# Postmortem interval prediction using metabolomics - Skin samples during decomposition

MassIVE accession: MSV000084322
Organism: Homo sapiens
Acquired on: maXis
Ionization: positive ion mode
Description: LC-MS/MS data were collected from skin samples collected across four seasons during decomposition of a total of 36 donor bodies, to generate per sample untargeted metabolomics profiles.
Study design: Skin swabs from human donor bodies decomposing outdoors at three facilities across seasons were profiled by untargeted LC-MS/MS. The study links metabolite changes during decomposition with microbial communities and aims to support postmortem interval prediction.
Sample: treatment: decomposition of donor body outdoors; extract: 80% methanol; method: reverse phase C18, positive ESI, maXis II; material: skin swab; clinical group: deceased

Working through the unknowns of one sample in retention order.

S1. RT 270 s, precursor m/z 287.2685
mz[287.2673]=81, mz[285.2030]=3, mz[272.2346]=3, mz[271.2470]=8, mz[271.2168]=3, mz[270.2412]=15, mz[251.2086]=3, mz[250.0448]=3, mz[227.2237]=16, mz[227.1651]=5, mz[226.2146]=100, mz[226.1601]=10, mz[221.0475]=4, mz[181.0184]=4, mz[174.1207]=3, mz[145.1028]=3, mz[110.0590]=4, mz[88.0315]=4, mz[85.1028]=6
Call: Ion C16H35N2O2+, likely [M+H]+ of C16H34N2O2; structure open. This scan alone may not settle the call. (p = 0.93).
Peak assignments: 85.1028 C6H13+ | 110.0590 C6H8NO+ | 226.2146 C14H28NO+ (loss of C2H7NO) | 270.2412 C16H32NO2+ (loss of NH3) | 287.2673 precursor
Chance of each structure for C16H34N2O2 [M+H]+: 0.42 N-[2-(2-hydroxyethylamino)ethyl]dodecanamide, CCCCCCCCCCCC(=O)NCCNCCO | 0.58 not listed

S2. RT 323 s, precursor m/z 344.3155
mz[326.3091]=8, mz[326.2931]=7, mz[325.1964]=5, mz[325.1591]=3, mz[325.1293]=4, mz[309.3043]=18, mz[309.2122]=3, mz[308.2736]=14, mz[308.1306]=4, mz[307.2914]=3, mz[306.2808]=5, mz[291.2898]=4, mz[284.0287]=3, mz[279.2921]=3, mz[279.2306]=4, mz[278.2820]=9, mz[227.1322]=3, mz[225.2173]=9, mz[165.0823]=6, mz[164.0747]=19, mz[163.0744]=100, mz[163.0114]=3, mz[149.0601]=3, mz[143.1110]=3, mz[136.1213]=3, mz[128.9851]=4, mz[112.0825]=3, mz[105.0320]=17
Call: Tentative composition C20H42NO3+.

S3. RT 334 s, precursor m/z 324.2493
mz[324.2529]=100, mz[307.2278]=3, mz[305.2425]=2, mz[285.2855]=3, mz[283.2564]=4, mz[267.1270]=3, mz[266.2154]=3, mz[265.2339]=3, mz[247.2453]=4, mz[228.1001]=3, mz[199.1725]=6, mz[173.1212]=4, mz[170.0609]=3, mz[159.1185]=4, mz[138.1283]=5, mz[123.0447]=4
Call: The ion is C17H35NNaO3+. This ion alone may not settle the call.
